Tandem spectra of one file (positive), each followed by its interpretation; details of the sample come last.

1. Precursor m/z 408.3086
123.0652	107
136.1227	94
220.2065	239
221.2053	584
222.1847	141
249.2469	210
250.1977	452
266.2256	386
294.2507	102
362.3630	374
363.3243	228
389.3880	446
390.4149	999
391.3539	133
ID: Ion formula probably C24H42NO4+. A better scan would help confirm this. Much of the strong signal is not assigned to this ion. Observed at 29.4 min.

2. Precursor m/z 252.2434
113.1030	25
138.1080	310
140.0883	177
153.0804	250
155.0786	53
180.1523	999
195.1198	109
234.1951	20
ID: Ion formula C15H30N3+; adduct and structure open. A better scan would help confirm this. Much of the strong signal is not assigned to this ion. Observed at 29.4 min.

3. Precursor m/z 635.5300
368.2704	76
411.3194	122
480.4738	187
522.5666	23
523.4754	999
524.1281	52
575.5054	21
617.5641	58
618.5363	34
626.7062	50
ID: Reads as inorganic or metal-containing ion. A better scan would help confirm this. Observed at 29.4 min.

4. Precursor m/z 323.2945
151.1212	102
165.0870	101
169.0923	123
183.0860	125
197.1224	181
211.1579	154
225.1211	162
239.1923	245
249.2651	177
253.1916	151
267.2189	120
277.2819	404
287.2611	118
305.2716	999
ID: Ion formula C21H39O2+; adduct and structure open. A better scan would help confirm this. Much of the strong signal is not assigned to this ion. Observed at 29.4 min.

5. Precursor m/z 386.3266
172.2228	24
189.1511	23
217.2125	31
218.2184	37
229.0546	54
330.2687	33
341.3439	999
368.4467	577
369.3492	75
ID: Ion formula probably C22H44NO4+. A better scan would help confirm this. Much of the strong signal is not assigned to this ion. Observed at 29.5 min.

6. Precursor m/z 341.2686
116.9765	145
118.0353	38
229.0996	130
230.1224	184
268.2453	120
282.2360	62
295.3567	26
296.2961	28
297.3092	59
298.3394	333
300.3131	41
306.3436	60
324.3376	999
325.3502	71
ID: Ion formula probably C20H37O4+. Another ion of the same compound would help confirm this. Much of the strong signal is not assigned to this ion. Observed at 29.5 min.

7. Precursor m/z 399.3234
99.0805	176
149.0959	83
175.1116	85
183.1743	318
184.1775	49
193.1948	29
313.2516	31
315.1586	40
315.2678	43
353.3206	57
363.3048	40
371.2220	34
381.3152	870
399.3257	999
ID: Ion formula probably C27H43O2+. Observed at 29.5 min.
Fragment ions: 99.0805 C6H11O+ | 149.0959 C10H13O+ | 175.1116 C12H15O+ | 183.1743 C12H23O+ | 315.2678 C22H35O+ loss of C5H8O | 353.3206 C26H41+ loss of CH2O2 | 363.3048 C27H39+ loss of 2 H2O | 381.3152 C27H41O+ loss of H2O | 399.3257 C27H43O2+ precursor

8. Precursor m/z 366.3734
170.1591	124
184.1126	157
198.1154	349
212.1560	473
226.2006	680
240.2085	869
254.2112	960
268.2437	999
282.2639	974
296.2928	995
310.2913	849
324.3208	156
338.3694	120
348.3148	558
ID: Ion formula C24H48NO+; adduct and structure open. A better scan would help confirm this. Much of the strong signal is not assigned to this ion. Observed at 29.6 min.

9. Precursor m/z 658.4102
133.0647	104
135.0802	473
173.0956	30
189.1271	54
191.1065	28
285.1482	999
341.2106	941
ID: Likely formula C41H52O6 ([M+NH4]+, ion C41H56NO6+). Likely class: Benzene and substituted derivatives. Observed at 29.6 min.
Fragment ions: 133.0647 C9H9O+ | 135.0802 C9H11O+ | 189.1271 C13H17O+ | 285.1482 C18H21O3+ | 341.2106 C22H29O3+
Ranked candidates for C41H52O6 [M+NH4]+: CC(C)(C)c1ccc(OCC(O)COc2ccc(C(C)(C)c3ccc(OCC(O)COc4ccc(C(C)(C)C)cc4)cc3)cc2)cc1 (in silico) (22%) | not listed (78%)

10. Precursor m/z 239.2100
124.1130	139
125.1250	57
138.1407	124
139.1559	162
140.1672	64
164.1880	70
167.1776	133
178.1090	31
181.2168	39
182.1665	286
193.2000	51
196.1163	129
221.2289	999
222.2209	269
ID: Ion formula C14H27N2O+; adduct and structure open. A better scan would help confirm this. Much of the strong signal is not assigned to this ion. Observed at 29.6 min.

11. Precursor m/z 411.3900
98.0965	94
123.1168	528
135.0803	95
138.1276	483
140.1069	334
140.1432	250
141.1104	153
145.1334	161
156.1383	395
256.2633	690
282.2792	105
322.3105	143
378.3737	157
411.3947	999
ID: Low-mass fragments fit 140.1432 C9H18N+, 138.1276 C9H16N+, 123.1168 C9H15+, 98.0965 C6H12N+. Observed at 29.6 min.

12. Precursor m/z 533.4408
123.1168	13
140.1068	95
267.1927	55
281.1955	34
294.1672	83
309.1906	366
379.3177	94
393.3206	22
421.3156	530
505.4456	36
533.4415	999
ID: Candidate ion formulas, none certain: C31H57N4O3+ (score 0.27, explains 95%). Observed at 29.6 min.

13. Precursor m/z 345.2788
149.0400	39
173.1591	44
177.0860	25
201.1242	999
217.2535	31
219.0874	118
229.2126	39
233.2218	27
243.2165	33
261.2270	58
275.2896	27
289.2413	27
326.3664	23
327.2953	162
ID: Ion formula C23H37O2+; adduct and structure open. A better scan would help confirm this. Much of the strong signal is not assigned to this ion. Observed at 29.8 min.

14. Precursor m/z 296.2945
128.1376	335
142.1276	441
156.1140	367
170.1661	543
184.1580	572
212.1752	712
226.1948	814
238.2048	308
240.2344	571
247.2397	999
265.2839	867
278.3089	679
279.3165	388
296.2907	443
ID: Ion formula probably C19H38NO+. Much of the strong signal is not assigned to this ion. Observed at 29.8 min.

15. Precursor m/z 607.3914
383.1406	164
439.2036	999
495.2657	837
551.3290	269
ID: Likely formula C38H55O4P ([M+H]+, ion C38H56O4P+). Likely class: Organic phosphoric acids and derivatives. Observed at 29.8 min.
Fragment ions: 383.1406 C22H24O4P+ | 439.2036 C26H32O4P+ loss of C12H24 | 495.2657 C30H40O4P+ loss of C8H16 | 551.3290 C34H48O4P+ loss of C4H8
Ranked candidates for C38H55O4P [M+H]+: CC(C)(C)c1ccc(OP(=O)(Oc2ccc(C(C)(C)C)cc2C(C)(C)C)Oc2ccc(C(C)(C)C)cc2C(C)(C)C)cc1 (in silico) (16%) | (2-tert-butylphenyl) bis(2,4-ditert-butylphenyl) phosphate, CC(C)(C)c1ccc(OP(=O)(Oc2ccccc2C(C)(C)C)Oc2ccc(C(C)(C)C)cc2C(C)(C)C)c(C(C)(C)C)c1 (4%) | not listed (80%)

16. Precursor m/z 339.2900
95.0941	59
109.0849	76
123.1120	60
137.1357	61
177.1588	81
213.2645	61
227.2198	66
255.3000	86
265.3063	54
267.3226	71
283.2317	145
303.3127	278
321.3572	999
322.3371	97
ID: Ion formula probably C21H39O3+. A better scan would help confirm this. Much of the strong signal is not assigned to this ion. Observed at 29.9 min.

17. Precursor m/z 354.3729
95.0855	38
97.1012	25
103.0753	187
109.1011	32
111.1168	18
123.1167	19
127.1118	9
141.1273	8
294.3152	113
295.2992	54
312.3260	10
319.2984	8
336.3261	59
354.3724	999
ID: Ion formula probably C23H48NO+. Observed at 29.9 min.
Fragment ions: 95.0855 C7H11+ | 97.1012 C7H13+ | 109.1011 C8H13+ | 111.1168 C8H15+ | 123.1167 C9H15+ | 127.1118 C8H15O+ | 141.1273 C9H17O+ | 294.3152 C20H40N+ loss of C3H8O | 295.2992 C20H39O+ loss of C3H9N | 312.3260 C20H42NO+ loss of C3H6 | 354.3724 C23H48NO+ precursor

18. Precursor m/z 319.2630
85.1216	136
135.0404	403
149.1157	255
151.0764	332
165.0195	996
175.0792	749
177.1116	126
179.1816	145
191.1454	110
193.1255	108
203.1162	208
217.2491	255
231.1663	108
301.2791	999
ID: Ion formula probably C21H35O2+. Much of the strong signal is not assigned to this ion. Observed at 29.9 min.

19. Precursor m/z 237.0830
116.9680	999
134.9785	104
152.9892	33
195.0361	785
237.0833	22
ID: Reads as calcium adduct ion (CaC8H21O3S+). Observed at 30.0 min.

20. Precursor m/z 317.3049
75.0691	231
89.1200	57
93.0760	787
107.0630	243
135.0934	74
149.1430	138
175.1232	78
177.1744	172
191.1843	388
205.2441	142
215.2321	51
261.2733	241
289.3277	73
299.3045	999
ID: Ion formula probably C19H41O3+. A better scan would help confirm this. Much of the strong signal is not assigned to this ion. Observed at 30.0 min.

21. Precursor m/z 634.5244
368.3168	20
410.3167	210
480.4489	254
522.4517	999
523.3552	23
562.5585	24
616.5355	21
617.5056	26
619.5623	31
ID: Reads as inorganic or metal-containing ion. A better scan would help confirm this. Observed at 30.0 min.

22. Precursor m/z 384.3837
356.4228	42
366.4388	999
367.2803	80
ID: Ion formula C24H50NO2+; adduct and structure open. Much of the strong signal is not assigned to this ion. Observed at 30.1 min.

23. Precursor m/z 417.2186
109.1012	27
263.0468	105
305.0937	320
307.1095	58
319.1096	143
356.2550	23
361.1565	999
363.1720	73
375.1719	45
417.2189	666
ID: Candidate ion formulas, none certain: C24H34O4P+ (score 0.19, explains 96%). Mass differences fit C4H8 to 361.1565. Observed at 30.1 min.

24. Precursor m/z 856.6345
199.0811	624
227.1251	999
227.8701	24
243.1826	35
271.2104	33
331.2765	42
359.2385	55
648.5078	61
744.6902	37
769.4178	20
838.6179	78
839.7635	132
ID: Ion formula probably C44H90NO14+. A better scan would help confirm this. Much of the strong signal is not assigned to this ion. Observed at 30.1 min.

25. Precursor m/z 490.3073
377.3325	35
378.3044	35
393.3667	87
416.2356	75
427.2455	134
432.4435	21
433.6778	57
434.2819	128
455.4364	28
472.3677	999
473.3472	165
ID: Ion formula probably C28H45NO4P+. Another ion of the same compound would help confirm this. Much of the strong signal is not assigned to this ion. Observed at 30.2 min.

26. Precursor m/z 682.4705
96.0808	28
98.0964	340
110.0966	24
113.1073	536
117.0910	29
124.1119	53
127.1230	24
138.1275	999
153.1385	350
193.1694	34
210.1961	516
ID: Low-mass fragments fit 153.1385 C9H17N2+, 138.1275 C9H16N+, 124.1119 C8H14N+, 113.1073 C6H13N2+, 98.0964 C6H12N+. Observed at 30.2 min.

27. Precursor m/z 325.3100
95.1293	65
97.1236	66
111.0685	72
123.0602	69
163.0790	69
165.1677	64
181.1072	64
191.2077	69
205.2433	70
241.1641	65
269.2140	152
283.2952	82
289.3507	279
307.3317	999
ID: Ion formula C21H41O2+; adduct and structure open. A better scan would help confirm this. Much of the strong signal is not assigned to this ion. Observed at 30.2 min.

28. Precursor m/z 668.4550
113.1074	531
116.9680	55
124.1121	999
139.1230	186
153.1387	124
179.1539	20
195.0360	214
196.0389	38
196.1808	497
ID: Low-mass fragments fit 153.1387 C9H17N2+, 139.1230 C8H15N2+, 124.1121 C8H14N+, 113.1074 C6H13N2+. Observed at 30.3 min.

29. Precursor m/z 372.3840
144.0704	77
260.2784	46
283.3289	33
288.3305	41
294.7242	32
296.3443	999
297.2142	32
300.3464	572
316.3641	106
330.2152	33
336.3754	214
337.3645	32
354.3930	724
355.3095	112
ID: Ion formula C23H50NO2+; adduct and structure open. A better scan would help confirm this. Observed at 30.3 min.

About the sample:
Organism or sample type: Homo sapiens
MS platform: LTQ Orbitrap Velos
Material: primary human airway epithelial cells
Time: 0 h
Treatment: mock infection
Method: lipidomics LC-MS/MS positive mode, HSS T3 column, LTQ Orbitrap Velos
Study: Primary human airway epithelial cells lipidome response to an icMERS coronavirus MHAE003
